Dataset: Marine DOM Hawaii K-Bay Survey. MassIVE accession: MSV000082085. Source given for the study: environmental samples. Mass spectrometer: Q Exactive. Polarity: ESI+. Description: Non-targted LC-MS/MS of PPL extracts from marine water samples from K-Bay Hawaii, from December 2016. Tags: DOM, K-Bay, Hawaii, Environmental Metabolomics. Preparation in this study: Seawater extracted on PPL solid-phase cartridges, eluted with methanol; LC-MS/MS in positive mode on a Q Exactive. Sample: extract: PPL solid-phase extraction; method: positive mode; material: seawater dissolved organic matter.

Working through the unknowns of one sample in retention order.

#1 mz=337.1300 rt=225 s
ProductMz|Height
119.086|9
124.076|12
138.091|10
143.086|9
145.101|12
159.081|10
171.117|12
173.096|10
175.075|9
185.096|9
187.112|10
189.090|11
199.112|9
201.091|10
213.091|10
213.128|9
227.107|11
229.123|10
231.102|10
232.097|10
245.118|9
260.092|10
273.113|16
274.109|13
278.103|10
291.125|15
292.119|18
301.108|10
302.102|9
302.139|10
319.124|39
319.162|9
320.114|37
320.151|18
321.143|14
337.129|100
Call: Neutral losses: 2 H2O to 301.108, CH2O2 to 291.125, CH2O2 + H2O to 273.113. By mass alone: 171.117 C13H15+, 145.101 C11H13+, 143.086 C11H11+, 119.086 C9H11+.

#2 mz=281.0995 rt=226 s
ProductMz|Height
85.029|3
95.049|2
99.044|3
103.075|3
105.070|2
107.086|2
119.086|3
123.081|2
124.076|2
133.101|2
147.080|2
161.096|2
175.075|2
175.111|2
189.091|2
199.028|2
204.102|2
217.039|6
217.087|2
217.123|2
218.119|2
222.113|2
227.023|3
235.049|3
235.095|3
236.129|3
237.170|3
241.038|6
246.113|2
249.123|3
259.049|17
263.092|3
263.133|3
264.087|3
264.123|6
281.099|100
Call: Ion formula C12H18NaO6+; adduct and structure open. This ion alone may not settle the call.

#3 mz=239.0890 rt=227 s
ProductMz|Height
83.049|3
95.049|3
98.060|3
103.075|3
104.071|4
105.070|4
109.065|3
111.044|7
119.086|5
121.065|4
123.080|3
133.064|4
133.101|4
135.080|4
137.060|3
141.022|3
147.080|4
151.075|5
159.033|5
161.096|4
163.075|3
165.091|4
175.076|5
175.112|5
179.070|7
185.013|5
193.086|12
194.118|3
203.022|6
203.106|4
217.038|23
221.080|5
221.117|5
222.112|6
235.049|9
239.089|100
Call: Tentative composition C10H16NaO5+. A better scan would help confirm this.

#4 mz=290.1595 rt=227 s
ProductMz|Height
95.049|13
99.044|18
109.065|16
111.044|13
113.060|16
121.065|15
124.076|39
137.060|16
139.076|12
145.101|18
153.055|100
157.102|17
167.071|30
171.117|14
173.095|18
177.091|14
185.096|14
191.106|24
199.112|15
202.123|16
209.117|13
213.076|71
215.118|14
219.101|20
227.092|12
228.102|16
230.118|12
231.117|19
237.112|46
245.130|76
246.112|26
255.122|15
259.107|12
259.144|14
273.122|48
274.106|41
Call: Tentative composition C13H24NO6+. Confidence 0.54.
Peaks:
  255.122: C13H19O5+
  237.112: C13H17O4+
  227.092: C11H15O5+
  219.101: C13H15O3+
  213.076: C10H13O5+
  209.117: C12H17O3+
  191.106: C12H15O2+
  177.091: C11H13O2+
  173.095: C12H13O+
  157.102: C12H13+
  153.055: C8H9O3+
  145.101: C11H13+
  139.076: C8H11O2+
  137.060: C8H9O2+
  124.076: C7H10NO+
  121.065: C8H9O+
  113.060: C6H9O2+
  111.044: C6H7O2+
  109.065: C7H9O+
  99.044: C5H7O2+
  95.049: C6H7O+

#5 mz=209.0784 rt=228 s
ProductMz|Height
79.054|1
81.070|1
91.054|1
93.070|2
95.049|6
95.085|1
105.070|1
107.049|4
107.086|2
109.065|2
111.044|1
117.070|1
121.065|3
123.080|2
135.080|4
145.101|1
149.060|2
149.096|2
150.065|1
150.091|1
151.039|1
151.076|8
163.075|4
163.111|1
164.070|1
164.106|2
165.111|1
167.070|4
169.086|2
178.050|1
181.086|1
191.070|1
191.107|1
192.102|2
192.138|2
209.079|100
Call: Likely formula C9H14O4 ([M+Na]+, ion C9H14NaO4+). This ion alone may not settle the call. Confidence 0.87.
Peaks:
  209.079: C9H14NaO4+ precursor
  169.086: C9H13O3+
  167.070: C9H11O3+
  151.076: C9H11O2+
  149.060: C9H9O2+
  135.080: C9H11O+
  123.080: C8H11O+
  121.065: C8H9O+
  117.070: C9H9+
  111.044: C6H7O2+
  109.065: C7H9O+
  107.086: C8H11+
  107.049: C7H7O+
  105.070: C8H9+
  95.085: C7H11+
  95.049: C6H7O+
  93.070: C7H9+
  91.054: C7H7+
  81.070: C6H9+
  79.054: C6H7+

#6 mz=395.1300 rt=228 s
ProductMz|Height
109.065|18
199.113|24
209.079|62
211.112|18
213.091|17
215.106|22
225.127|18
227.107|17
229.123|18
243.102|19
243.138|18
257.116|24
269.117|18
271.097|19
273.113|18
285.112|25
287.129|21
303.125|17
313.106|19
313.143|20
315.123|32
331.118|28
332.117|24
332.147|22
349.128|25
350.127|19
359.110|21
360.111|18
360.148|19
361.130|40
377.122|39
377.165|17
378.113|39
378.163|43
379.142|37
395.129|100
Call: Likely metal adduct ion. Confidence 0.71.

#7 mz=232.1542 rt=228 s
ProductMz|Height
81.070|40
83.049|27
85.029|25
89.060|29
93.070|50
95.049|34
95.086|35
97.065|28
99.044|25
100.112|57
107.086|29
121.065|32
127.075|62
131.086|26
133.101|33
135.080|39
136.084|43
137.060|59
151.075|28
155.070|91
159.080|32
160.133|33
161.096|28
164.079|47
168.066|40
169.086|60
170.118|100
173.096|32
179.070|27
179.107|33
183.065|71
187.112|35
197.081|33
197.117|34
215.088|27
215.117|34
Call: Tentative composition C11H22NO4+. Confidence 0.79.
Peaks:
  197.117: C11H17O3+
  179.107: C11H15O2+
  170.118: C9H16NO2+
  169.086: C9H13O3+
  161.096: C11H13O+
  160.133: C8H18NO2+
  155.070: C8H11O3+
  151.075: C9H11O2+
  137.060: C8H9O2+
  135.080: C9H11O+
  133.101: C10H13+
  131.086: C10H11+
  127.075: C7H11O2+
  121.065: C8H9O+
  107.086: C8H11+
  100.112: C6H14N+
  99.044: C5H7O2+
  97.065: C6H9O+
  95.086: C7H11+
  95.049: C6H7O+
  93.070: C7H9+
  89.060: C4H9O2+
  85.029: C4H5O2+
  83.049: C5H7O+
  81.070: C6H9+

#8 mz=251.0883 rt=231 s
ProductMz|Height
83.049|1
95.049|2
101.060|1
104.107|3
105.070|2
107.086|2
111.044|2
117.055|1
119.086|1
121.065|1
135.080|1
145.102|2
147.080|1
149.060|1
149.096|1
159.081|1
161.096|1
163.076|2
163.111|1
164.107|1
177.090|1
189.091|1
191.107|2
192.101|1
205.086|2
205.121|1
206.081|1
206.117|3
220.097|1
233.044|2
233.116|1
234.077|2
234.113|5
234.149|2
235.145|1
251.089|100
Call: By mass alone: 119.086 C9H11+, 117.055 C5H9O3+, 107.086 C8H11+, 105.070 C8H9+.

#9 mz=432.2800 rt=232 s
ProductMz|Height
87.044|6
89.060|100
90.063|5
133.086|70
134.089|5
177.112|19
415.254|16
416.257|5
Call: [M+NH4]+ of C18H38O10, probably Nonaethylene glycol, OCCOCCOCCOCCOCCOCCOCCOCCOCCO. Class: Organooxygen compounds. Confidence 0.88.
Ranked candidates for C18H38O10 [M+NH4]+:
  Nonaethylene glycol, OCCOCCOCCOCCOCCOCCOCCOCCOCCO: 0.88
  none of these: 0.12
Peaks:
  415.254: C18H39O10+
  177.112: C8H17O4+
  133.086: C6H13O3+
  89.060: C4H9O2+
  87.044: C4H7O2+

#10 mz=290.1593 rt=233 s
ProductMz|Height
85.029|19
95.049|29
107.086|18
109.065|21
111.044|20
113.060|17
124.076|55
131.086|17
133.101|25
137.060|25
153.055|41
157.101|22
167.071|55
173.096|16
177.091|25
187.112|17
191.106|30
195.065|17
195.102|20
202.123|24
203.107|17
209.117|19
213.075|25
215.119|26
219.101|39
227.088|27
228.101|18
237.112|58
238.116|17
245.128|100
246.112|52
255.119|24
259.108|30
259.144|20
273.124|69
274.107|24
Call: By mass alone: 157.101 C12H13+, 133.101 C10H13+, 131.086 C10H11+, 107.086 C8H11+, 85.029 C4H5O2+.

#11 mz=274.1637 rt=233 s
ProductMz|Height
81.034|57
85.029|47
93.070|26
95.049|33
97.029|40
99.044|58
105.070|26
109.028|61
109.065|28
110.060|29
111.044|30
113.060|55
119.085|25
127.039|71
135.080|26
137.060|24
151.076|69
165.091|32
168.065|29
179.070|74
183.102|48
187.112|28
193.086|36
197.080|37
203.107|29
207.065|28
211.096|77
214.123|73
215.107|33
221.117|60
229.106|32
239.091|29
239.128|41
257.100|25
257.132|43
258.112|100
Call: Neutral losses: C2H7N to 229.106, C3H9NO2 to 183.102. By mass alone: 119.085 C9H11+, 105.070 C8H9+, 93.070 C7H9+, 85.029 C4H5O2+, 81.034 C5H5O+.

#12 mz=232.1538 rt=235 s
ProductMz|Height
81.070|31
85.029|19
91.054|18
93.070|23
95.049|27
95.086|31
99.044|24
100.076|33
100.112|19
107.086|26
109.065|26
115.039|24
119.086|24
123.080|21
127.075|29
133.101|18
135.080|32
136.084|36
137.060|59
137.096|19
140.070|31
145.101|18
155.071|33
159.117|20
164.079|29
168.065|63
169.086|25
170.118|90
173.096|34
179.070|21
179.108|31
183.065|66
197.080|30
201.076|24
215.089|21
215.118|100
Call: Tentative composition C11H22NO4+. Confidence 0.54.
Peaks:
  179.108: C11H15O2+
  170.118: C9H16NO2+
  169.086: C9H13O3+
  155.071: C8H11O3+
  137.096: C9H13O+
  137.060: C8H9O2+
  135.080: C9H11O+
  133.101: C10H13+
  127.075: C7H11O2+
  123.080: C8H11O+
  119.086: C9H11+
  115.039: C5H7O3+
  109.065: C7H9O+
  107.086: C8H11+
  100.112: C6H14N+
  100.076: C5H10NO+
  99.044: C5H7O2+
  95.086: C7H11+
  95.049: C6H7O+
  93.070: C7H9+
  91.054: C7H7+
  85.029: C4H5O2+
  81.070: C6H9+

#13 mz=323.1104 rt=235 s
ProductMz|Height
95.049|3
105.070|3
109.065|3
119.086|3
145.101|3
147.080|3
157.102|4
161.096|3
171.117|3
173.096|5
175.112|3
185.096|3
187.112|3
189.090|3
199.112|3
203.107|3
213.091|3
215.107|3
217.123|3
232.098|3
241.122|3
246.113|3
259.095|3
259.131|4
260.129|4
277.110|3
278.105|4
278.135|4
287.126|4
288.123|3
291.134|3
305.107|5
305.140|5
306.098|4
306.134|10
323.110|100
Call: Neutral losses: CH2O2 + H2O to 259.095. By mass alone: 171.117 C13H15+, 157.102 C12H13+, 145.101 C11H13+, 119.086 C9H11+, 105.070 C8H9+.

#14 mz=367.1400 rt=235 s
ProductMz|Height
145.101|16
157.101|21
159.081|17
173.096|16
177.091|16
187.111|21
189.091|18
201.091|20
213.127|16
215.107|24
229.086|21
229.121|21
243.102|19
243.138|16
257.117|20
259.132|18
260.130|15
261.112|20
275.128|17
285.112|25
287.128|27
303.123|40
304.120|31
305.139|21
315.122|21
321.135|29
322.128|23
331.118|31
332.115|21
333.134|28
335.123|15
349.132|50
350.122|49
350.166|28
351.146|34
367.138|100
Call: Likely metal adduct ion. Confidence 0.66.

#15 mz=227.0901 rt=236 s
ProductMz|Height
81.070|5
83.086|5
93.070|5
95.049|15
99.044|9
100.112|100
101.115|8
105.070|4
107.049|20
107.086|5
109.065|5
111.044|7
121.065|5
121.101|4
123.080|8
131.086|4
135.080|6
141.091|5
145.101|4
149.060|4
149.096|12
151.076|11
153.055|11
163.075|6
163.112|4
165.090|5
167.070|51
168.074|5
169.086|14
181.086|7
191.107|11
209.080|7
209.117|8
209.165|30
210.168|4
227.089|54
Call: By mass alone: 149.096 C10H13O+.

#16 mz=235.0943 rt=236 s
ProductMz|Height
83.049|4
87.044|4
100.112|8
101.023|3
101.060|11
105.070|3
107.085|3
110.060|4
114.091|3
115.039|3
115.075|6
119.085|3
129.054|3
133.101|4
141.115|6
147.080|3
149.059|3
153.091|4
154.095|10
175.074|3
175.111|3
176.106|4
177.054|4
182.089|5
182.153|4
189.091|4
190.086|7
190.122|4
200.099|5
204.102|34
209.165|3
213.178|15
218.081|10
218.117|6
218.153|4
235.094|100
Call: Ion formula C11H16NaO4+; adduct and structure open. This ion alone may not settle the call.
